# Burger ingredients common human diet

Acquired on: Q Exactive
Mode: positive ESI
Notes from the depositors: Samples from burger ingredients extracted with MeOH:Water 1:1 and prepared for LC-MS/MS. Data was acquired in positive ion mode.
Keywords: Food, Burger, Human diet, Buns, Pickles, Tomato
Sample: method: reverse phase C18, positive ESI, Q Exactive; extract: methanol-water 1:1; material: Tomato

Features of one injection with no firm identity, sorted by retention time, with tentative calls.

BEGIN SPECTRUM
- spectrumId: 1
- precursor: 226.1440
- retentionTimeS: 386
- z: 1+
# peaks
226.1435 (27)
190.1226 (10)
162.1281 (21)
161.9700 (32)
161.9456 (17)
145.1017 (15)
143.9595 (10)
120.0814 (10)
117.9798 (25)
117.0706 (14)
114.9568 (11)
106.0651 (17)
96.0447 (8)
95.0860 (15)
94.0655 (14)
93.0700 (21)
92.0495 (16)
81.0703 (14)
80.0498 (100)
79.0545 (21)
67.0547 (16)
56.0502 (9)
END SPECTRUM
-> C12H20NO3+; most likely C12H19NO3 as [M+H]+. No structure assigned. Confidence 0.78.
Peak formulas, by exact mass: m/z 226.1435 C12H20NO3+ (precursor) | m/z 190.1226 C12H16NO+ loss of 2 H2O | m/z 162.1281 C11H16N+ loss of CH2O2 + H2O | m/z 145.1017 C11H13+ loss of CH7NO3 | m/z 120.0814 C8H10N+ loss of C4H10O3 | m/z 117.0706 C9H9+ loss of C3H11NO3 | m/z 106.0651 C7H8N+ loss of C5H12O3 | m/z 96.0447 C5H6NO+ loss of C7H14O2 | m/z 95.0860 C7H11+ loss of C5H9NO3 | m/z 94.0655 C6H8N+ loss of C6H12O3 | m/z 93.0700 C7H9+ loss of C5H11NO3 | m/z 92.0495 C6H6N+ loss of C6H14O3 | m/z 81.0703 C6H9+ loss of C6H11NO3 | m/z 80.0498 C5H6N+ loss of C7H14O3 | m/z 79.0545 C6H7+ loss of C6H13NO3 | m/z 67.0547 C5H7+ loss of C7H13NO3 | m/z 56.0502 C3H6N+ loss of C9H14O3

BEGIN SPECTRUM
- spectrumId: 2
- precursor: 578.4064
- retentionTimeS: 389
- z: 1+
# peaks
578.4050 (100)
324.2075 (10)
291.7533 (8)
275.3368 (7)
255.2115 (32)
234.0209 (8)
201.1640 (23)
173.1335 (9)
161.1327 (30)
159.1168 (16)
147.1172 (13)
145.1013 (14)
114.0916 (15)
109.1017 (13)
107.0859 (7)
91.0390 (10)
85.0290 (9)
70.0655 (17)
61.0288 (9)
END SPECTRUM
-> Tentatively CC1CCC2(NC1)OC1CC3C4CCC5CC(OC6OC(CO)C(O)C(O)C6O)CCC5(C)C4CCC3(C)C1C2C or a related isomer (C33H55NO7, [M+H]+). Confidence 0.50.
Peak formulas, by exact mass: m/z 578.4050 C33H56NO7+ (precursor) | m/z 255.2115 C19H27+ | m/z 201.1640 C15H21+ | m/z 173.1335 C13H17+ | m/z 161.1327 C12H17+ | m/z 159.1168 C12H15+ | m/z 147.1172 C11H15+ | m/z 145.1013 C11H13+ | m/z 114.0916 C6H12NO+ | m/z 109.1017 C8H13+ | m/z 107.0859 C8H11+ | m/z 91.0390 C3H7O3+ | m/z 85.0290 C4H5O2+ | m/z 70.0655 C4H8N+ | m/z 61.0288 C2H5O2+
Possible structures for C33H55NO7 [M+H]+ (probability): CC1CCC2(NC1)OC1CC3C4CCC5CC(OC6OC(CO)C(O)C(O)C6O)CCC5(C)C4CCC3(C)C1C2C: 0.50 | none of these: 0.50

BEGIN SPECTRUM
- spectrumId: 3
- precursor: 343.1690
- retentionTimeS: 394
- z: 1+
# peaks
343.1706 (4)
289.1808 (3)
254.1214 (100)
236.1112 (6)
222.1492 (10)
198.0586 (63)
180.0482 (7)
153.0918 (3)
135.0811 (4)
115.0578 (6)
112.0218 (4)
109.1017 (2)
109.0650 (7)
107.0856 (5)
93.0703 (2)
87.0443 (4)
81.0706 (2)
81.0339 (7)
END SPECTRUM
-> Formula candidates: C16H27N2O4S+ (97% of fragment height). Top candidate: [M+H]+ of C16H26N2O4S. If C16H27N2O4S+: assigned ions: 254.1214 C13H20NO2S+, 236.1112 C13H18NOS+, 222.1492 C13H20NO2+, 198.0586 C9H12NO2S+, 180.0482 C9H10NOS+, 115.0578 C6H11S+, 112.0218 C5H6NS+, 109.0650 C7H9O+, 107.0856 C8H11+, 87.0443 C4H7O2+, 81.0339 C5H5O+. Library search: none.

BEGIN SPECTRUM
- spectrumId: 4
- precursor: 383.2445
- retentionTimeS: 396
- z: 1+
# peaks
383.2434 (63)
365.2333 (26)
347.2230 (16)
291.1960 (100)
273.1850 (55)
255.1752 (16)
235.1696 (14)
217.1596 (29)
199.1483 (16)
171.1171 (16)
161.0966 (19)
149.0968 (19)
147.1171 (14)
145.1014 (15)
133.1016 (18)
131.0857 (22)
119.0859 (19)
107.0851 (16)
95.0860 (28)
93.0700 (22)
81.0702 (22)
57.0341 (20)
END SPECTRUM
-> Best ion formula, uncertain: C21H35O6+. Confidence 0.53.
Peak formulas, by exact mass: m/z 383.2434 C21H35O6+ (precursor) | m/z 365.2333 C21H33O5+ loss of H2O | m/z 347.2230 C21H31O4+ loss of 2 H2O | m/z 291.1960 C18H27O3+ loss of C3H8O3 | m/z 273.1850 C18H25O2+ loss of C3H10O4 | m/z 255.1752 C18H23O+ loss of C3H12O5 | m/z 235.1696 C15H23O2+ loss of C6H12O4 | m/z 217.1596 C15H21O+ loss of C6H14O5 | m/z 199.1483 C15H19+ loss of C6H16O6 | m/z 171.1171 C13H15+ | m/z 161.0966 C11H13O+ | m/z 149.0968 C10H13O+ | m/z 147.1171 C11H15+ | m/z 145.1014 C11H13+ | m/z 133.1016 C10H13+ | m/z 131.0857 C10H11+ | m/z 119.0859 C9H11+ | m/z 107.0851 C8H11+ | m/z 95.0860 C7H11+ | m/z 93.0700 C7H9+ | m/z 81.0702 C6H9+ | m/z 57.0341 C3H5O+

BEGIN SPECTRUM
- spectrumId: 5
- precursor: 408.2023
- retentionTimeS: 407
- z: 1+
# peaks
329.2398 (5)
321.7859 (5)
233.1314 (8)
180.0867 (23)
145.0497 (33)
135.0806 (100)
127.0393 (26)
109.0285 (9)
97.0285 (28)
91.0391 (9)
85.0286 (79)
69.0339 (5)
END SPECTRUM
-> Formula candidates: C21H30NO7+ (86% of fragment height). If C21H30NO7+: assigned ions: 180.0867 C6H14NO5+, 145.0497 C6H9O4+, 135.0806 C9H11O+, 127.0393 C6H7O3+, 109.0285 C6H5O2+, 97.0285 C5H5O2+, 91.0391 C3H7O3+, 85.0286 C4H5O2+, 69.0339 C4H5O+. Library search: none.

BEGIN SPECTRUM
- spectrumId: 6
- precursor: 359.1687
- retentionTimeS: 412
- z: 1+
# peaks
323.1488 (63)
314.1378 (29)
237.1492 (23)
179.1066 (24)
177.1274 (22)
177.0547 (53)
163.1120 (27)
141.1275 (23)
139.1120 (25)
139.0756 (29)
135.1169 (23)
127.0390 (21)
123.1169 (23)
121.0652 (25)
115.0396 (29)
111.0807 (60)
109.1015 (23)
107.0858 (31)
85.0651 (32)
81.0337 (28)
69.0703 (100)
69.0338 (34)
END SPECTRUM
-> C17H27O8+; most likely C17H26O8 as [M+H]+. No structure assigned. Confidence 0.85.
Peak formulas, by exact mass: m/z 323.1488 C17H23O6+ loss of 2 H2O | m/z 237.1492 C14H21O3+ loss of C3H6O5 | m/z 179.1066 C11H15O2+ loss of C6H12O6 | m/z 177.1274 C12H17O+ loss of C5H10O7 | m/z 177.0547 C10H9O3+ loss of C7H18O5 | m/z 163.1120 C11H15O+ loss of C6H12O7 | m/z 141.1275 C9H17O+ | m/z 139.1120 C9H15O+ | m/z 139.0756 C8H11O2+ | m/z 135.1169 C10H15+ | m/z 127.0390 C6H7O3+ | m/z 123.1169 C9H15+ | m/z 121.0652 C8H9O+ | m/z 115.0396 C5H7O3+ | m/z 111.0807 C7H11O+ | m/z 109.1015 C8H13+ | m/z 107.0858 C8H11+ | m/z 85.0651 C5H9O+ | m/z 81.0337 C5H5O+ | m/z 69.0703 C5H9+ | m/z 69.0338 C4H5O+

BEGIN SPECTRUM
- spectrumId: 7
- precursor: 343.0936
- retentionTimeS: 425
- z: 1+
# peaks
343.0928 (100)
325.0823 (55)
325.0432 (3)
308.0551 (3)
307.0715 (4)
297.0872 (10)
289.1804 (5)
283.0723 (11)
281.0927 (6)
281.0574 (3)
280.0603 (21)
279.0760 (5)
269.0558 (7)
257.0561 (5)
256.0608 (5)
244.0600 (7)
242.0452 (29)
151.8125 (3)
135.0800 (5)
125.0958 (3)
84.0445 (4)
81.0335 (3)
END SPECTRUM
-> C17H15N2O6+; most likely C17H14N2O6 as [M+H]+. No structure assigned. Confidence 0.86.
Peak formulas, by exact mass: m/z 343.0928 C17H15N2O6+ (precursor) | m/z 325.0823 C17H13N2O5+ loss of H2O | m/z 308.0551 C17H10NO5+ loss of H2O + NH3 | m/z 307.0715 C17H11N2O4+ loss of 2 H2O | m/z 297.0872 C16H13N2O4+ loss of CH2O2 | m/z 283.0723 C15H11N2O4+ loss of C2H4O2 | m/z 281.0927 C16H13N2O3+ loss of CH2O3 | m/z 280.0603 C16H10NO4+ loss of CH5NO2 | m/z 279.0760 C16H11N2O3+ loss of CH2O2 + H2O | m/z 269.0558 C14H9N2O4+ loss of C3H6O2 | m/z 257.0561 C13H9N2O4+ loss of C4H6O2 | m/z 256.0608 C14H10NO4+ loss of C3H5NO2 | m/z 244.0600 C13H10NO4+ loss of C4H5NO2 | m/z 242.0452 C13H8NO4+ loss of C4H7NO2 | m/z 135.0800 C9H11O+ | m/z 84.0445 C4H6NO+ | m/z 81.0335 C5H5O+

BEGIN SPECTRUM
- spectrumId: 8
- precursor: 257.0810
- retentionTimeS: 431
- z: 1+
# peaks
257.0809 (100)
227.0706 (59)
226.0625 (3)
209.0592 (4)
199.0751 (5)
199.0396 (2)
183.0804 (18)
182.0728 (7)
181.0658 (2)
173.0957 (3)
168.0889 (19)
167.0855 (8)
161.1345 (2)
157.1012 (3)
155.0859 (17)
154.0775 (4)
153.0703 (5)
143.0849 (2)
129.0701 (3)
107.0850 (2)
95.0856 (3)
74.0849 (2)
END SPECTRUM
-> Mass differences fit CH2O to 227.0706, C2H2O3 to 183.0804. Small ions: 155.0859 C12H11+. No formula scored well. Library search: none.

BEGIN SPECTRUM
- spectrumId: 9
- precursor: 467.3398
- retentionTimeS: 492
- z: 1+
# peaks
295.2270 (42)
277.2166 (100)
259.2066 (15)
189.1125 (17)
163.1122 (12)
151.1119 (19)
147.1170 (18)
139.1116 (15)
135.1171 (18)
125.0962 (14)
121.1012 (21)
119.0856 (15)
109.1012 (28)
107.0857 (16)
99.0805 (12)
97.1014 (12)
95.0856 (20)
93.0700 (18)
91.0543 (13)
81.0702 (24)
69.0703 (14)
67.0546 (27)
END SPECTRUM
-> Best ion formula, uncertain: C27H47O6+. Confidence 0.60.
Peak formulas, by exact mass: m/z 295.2270 C18H31O3+ loss of C9H16O3 | m/z 277.2166 C18H29O2+ loss of C9H18O4 | m/z 259.2066 C18H27O+ | m/z 189.1125 C9H17O4+ | m/z 163.1122 C11H15O+ | m/z 151.1119 C10H15O+ | m/z 147.1170 C11H15+ | m/z 139.1116 C9H15O+ | m/z 135.1171 C10H15+ | m/z 125.0962 C8H13O+ | m/z 121.1012 C9H13+ | m/z 119.0856 C9H11+ | m/z 109.1012 C8H13+ | m/z 107.0857 C8H11+ | m/z 99.0805 C6H11O+ | m/z 97.1014 C7H13+ | m/z 95.0856 C7H11+ | m/z 93.0700 C7H9+ | m/z 91.0543 C7H7+ | m/z 81.0702 C6H9+ | m/z 69.0703 C5H9+ | m/z 67.0546 C5H7+

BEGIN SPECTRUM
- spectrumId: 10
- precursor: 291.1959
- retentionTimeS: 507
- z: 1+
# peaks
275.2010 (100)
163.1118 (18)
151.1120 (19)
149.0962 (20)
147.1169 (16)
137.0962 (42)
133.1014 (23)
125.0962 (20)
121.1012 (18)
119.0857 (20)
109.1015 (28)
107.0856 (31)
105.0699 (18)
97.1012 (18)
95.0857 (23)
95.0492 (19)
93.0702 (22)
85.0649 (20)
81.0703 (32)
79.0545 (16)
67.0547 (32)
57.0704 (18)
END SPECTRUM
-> The ion is C18H27O3+. Confidence 0.99.
Peak formulas, by exact mass: m/z 163.1118 C11H15O+ loss of C7H12O2 | m/z 151.1120 C10H15O+ loss of C8H12O2 | m/z 149.0962 C10H13O+ loss of C8H14O2 | m/z 147.1169 C11H15+ loss of C7H12O3 | m/z 137.0962 C9H13O+ loss of C9H14O2 | m/z 133.1014 C10H13+ loss of C8H14O3 | m/z 125.0962 C8H13O+ loss of C10H14O2 | m/z 121.1012 C9H13+ loss of C9H14O3 | m/z 119.0857 C9H11+ loss of C9H16O3 | m/z 109.1015 C8H13+ loss of C10H14O3 | m/z 107.0856 C8H11+ loss of C10H16O3 | m/z 105.0699 C8H9+ loss of C10H18O3 | m/z 97.1012 C7H13+ loss of C11H14O3 | m/z 95.0857 C7H11+ loss of C11H16O3 | m/z 95.0492 C6H7O+ loss of C12H20O2 | m/z 93.0702 C7H9+ loss of C11H18O3 | m/z 85.0649 C5H9O+ | m/z 81.0703 C6H9+ | m/z 79.0545 C6H7+ | m/z 67.0547 C5H7+ | m/z 57.0704 C4H9+

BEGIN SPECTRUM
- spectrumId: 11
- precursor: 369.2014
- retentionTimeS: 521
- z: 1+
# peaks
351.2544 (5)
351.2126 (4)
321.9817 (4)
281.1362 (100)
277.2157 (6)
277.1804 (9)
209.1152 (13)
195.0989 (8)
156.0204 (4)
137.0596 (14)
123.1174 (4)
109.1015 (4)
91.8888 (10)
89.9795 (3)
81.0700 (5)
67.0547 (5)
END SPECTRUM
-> Small ions: 81.0700 C6H9+, 67.0547 C5H7+. No formula scored well. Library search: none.

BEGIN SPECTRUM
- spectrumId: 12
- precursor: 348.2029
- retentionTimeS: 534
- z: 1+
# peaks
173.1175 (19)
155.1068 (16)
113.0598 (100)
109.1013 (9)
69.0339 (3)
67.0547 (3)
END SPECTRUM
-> [M+NH4]+ of C16H26O7; best candidate, uncertain: Tetraethylene glycol dimethacrylate, C=C(C)C(=O)OCCOCCOCCOCCOC(=O)C(=C)C. Confidence 0.60.
Peak formulas, by exact mass: m/z 173.1175 C9H17O3+ loss of C7H13NO4 | m/z 155.1068 C9H15O2+ loss of C7H15NO5 | m/z 113.0598 C6H9O2+ | m/z 109.1013 C8H13+
Possible structures for C16H26O7 [M+NH4]+ (probability): Tetraethylene glycol dimethacrylate, C=C(C)C(=O)OCCOCCOCCOCCOC(=O)C(=C)C: 0.60 | none of these: 0.40

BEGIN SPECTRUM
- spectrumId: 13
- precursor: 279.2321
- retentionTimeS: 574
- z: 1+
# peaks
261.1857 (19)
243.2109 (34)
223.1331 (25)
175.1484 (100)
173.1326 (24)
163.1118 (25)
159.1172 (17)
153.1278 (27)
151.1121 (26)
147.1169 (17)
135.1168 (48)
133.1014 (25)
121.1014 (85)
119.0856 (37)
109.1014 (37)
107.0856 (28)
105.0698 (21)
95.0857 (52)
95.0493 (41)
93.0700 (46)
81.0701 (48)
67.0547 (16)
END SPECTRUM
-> The ion is C18H31O2+. This scan alone may not settle the call. Confidence 0.98.
Peak formulas, by exact mass: m/z 243.2109 C18H27+ loss of 2 H2O | m/z 175.1484 C13H19+ loss of C5H12O2 | m/z 163.1118 C11H15O+ loss of C7H16O | m/z 153.1278 C10H17O+ loss of C8H14O | m/z 151.1121 C10H15O+ loss of C8H16O | m/z 147.1169 C11H15+ loss of C7H16O2 | m/z 135.1168 C10H15+ loss of C8H16O2 | m/z 133.1014 C10H13+ loss of C8H18O2 | m/z 121.1014 C9H13+ loss of C9H18O2 | m/z 119.0856 C9H11+ loss of C9H20O2 | m/z 109.1014 C8H13+ loss of C10H18O2 | m/z 107.0856 C8H11+ loss of C10H20O2 | m/z 105.0698 C8H9+ loss of C10H22O2 | m/z 95.0857 C7H11+ loss of C11H20O2 | m/z 95.0493 C6H7O+ loss of C12H24O | m/z 93.0700 C7H9+ loss of C11H22O2 | m/z 81.0701 C6H9+ loss of C12H22O2 | m/z 67.0547 C5H7+

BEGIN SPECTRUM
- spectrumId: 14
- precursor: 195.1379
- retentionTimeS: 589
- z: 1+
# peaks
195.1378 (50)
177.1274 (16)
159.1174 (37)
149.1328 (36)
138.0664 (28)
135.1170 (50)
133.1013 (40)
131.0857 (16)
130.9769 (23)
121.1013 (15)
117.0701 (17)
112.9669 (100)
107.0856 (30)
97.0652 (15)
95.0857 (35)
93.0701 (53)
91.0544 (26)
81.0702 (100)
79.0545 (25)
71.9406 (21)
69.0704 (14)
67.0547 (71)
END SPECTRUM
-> The ion is C12H19O2+. Confidence 1.00.
Peak formulas, by exact mass: m/z 195.1378 C12H19O2+ (precursor) | m/z 177.1274 C12H17O+ loss of H2O | m/z 159.1174 C12H15+ loss of 2 H2O | m/z 149.1328 C11H17+ loss of CH2O2 | m/z 135.1170 C10H15+ loss of C2H4O2 | m/z 133.1013 C10H13+ loss of C2H6O2 | m/z 131.0857 C10H11+ loss of C2H8O2 | m/z 121.1013 C9H13+ loss of C3H6O2 | m/z 117.0701 C9H9+ loss of C3H10O2 | m/z 107.0856 C8H11+ loss of C4H8O2 | m/z 97.0652 C6H9O+ loss of C6H10O | m/z 95.0857 C7H11+ loss of C5H8O2 | m/z 93.0701 C7H9+ loss of C5H10O2 | m/z 91.0544 C7H7+ loss of C5H12O2 | m/z 81.0702 C6H9+ loss of C6H10O2 | m/z 79.0545 C6H7+ loss of C6H12O2 | m/z 69.0704 C5H9+ loss of C7H10O2 | m/z 67.0547 C5H7+ loss of C7H12O2

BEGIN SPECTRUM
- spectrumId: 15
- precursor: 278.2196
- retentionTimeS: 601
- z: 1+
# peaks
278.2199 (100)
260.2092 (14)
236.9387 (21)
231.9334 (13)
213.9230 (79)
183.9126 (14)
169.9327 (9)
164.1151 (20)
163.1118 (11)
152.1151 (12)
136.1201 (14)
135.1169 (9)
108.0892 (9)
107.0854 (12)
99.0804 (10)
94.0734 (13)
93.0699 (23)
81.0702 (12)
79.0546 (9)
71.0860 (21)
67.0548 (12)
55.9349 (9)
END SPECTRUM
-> The ion is C18H29O2+. The selected precursor is its M+1 isotope peak.

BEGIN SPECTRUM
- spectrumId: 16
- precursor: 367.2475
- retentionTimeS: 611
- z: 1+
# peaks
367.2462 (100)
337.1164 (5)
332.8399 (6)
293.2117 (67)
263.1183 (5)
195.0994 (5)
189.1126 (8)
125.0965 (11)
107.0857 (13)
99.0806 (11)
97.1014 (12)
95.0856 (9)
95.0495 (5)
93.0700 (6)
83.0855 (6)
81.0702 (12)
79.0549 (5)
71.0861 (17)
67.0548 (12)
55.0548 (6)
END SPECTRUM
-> Formula candidates: C21H35O5+ (85% of fragment height). If C21H35O5+: peaks explained: 293.2117 C18H29O3+, 189.1126 C9H17O4+, 125.0965 C8H13O+, 107.0857 C8H11+, 99.0806 C6H11O+, 97.1014 C7H13+, 95.0856 C7H11+, 95.0495 C6H7O+, 93.0700 C7H9+, 83.0855 C6H11+, 81.0702 C6H9+, 79.0549 C6H7+, 71.0861 C5H11+, 67.0548 C5H7+, 55.0548 C4H7+. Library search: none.

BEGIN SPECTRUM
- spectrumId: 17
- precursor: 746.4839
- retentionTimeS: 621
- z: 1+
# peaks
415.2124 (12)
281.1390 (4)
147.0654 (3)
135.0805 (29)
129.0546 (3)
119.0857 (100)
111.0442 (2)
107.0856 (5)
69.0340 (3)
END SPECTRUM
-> Formula candidates: C42H68NO10+ (100% of fragment height). Top candidate: [M+H]+ of C42H67NO10. If C42H68NO10+: peaks explained: 415.2124 C24H31O6+, 281.1390 C15H21O5+, 135.0805 C9H11O+, 119.0857 C9H11+, 107.0856 C8H11+. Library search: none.

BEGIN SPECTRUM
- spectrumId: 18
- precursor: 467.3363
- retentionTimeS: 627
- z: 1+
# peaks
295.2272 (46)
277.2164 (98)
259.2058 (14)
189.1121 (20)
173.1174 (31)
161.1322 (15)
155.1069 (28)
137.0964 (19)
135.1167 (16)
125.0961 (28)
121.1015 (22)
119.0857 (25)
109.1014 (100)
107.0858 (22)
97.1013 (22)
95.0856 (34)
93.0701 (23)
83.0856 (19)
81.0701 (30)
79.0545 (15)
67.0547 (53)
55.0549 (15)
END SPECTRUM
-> Best ion formula, uncertain: C27H47O6+. Confidence 0.60.
Peak formulas, by exact mass: m/z 295.2272 C18H31O3+ loss of C9H16O3 | m/z 277.2164 C18H29O2+ loss of C9H18O4 | m/z 259.2058 C18H27O+ | m/z 189.1121 C9H17O4+ | m/z 173.1174 C9H17O3+ | m/z 161.1322 C12H17+ | m/z 155.1069 C9H15O2+ | m/z 137.0964 C9H13O+ | m/z 135.1167 C10H15+ | m/z 125.0961 C8H13O+ | m/z 121.1015 C9H13+ | m/z 119.0857 C9H11+ | m/z 109.1014 C8H13+ | m/z 107.0858 C8H11+ | m/z 97.1013 C7H13+ | m/z 95.0856 C7H11+ | m/z 93.0701 C7H9+ | m/z 83.0856 C6H11+ | m/z 81.0701 C6H9+ | m/z 79.0545 C6H7+ | m/z 67.0547 C5H7+ | m/z 55.0549 C4H7+

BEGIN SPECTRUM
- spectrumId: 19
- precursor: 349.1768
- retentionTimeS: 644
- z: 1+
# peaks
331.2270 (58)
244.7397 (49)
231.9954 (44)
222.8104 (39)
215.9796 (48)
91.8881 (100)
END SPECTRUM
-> Best ion formula, uncertain: C18H30KO4+. Another ion of the same compound would help confirm this.

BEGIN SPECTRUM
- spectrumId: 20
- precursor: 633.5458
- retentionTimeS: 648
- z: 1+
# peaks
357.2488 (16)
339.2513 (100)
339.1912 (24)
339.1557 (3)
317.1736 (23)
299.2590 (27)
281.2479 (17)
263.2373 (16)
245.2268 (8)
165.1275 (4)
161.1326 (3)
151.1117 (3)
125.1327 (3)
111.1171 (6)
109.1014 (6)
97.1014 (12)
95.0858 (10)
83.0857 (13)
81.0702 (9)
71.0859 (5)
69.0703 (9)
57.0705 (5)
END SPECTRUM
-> Small ions: 111.1171 C8H15+, 109.1014 C8H13+, 97.1014 C7H13+, 95.0858 C7H11+, 83.0857 C6H11+, 81.0702 C6H9+, 71.0859 C5H11+, 69.0703 C5H9+, 57.0705 C4H9+. No formula scored well. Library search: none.

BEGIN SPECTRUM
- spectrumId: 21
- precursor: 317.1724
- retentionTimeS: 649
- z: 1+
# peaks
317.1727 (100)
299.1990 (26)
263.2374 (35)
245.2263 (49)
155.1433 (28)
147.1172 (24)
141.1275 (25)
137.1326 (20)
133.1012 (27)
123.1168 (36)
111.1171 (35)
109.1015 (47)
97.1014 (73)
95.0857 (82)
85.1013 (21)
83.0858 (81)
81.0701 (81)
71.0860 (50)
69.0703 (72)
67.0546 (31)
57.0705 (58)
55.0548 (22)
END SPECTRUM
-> C17H26NaO4+; most likely C17H26O4 as [M+Na]+. No structure assigned. Confidence 0.73.
Peak formulas, by exact mass: m/z 317.1727 C17H26NaO4+ (precursor) | m/z 155.1433 C10H19O+ loss of C7H7NaO3 | m/z 147.1172 C11H15+ loss of C6H11NaO4 | m/z 141.1275 C9H17O+ loss of C8H9NaO3 | m/z 137.1326 C10H17+ loss of C7H9NaO4 | m/z 133.1012 C10H13+ loss of C7H13NaO4 | m/z 123.1168 C9H15+ loss of C8H11NaO4 | m/z 111.1171 C8H15+ | m/z 109.1015 C8H13+ | m/z 97.1014 C7H13+ | m/z 95.0857 C7H11+ | m/z 85.1013 C6H13+ | m/z 83.0858 C6H11+ | m/z 81.0701 C6H9+ | m/z 71.0860 C5H11+ | m/z 69.0703 C5H9+ | m/z 67.0546 C5H7+ | m/z 57.0705 C4H9+ | m/z 55.0548 C4H7+
Possible structures for C17H26O4 [M+Na]+ (probability): Embelin, CCCCCCCCCCCC1=C(O)C(=O)C=C(O)C1=O: 0.18 | none of these: 0.82

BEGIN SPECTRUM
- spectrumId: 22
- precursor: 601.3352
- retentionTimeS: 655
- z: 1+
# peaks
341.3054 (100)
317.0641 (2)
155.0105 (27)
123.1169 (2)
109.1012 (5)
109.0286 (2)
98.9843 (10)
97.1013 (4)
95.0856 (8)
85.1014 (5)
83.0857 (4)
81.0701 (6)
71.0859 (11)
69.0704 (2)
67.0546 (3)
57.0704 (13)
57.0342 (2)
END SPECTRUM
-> Probably LPI 18:0, C27H53O12P, as [M+H]+. Confidence 0.73.
Peak formulas, by exact mass: m/z 341.3054 C21H41O3+ | m/z 155.0105 C3H8O5P+ | m/z 109.1012 C8H13+ | m/z 98.9843 H4O4P+ | m/z 97.1013 C7H13+ | m/z 95.0856 C7H11+ | m/z 85.1014 C6H13+ | m/z 81.0701 C6H9+ | m/z 71.0859 C5H11+ | m/z 57.0704 C4H9+
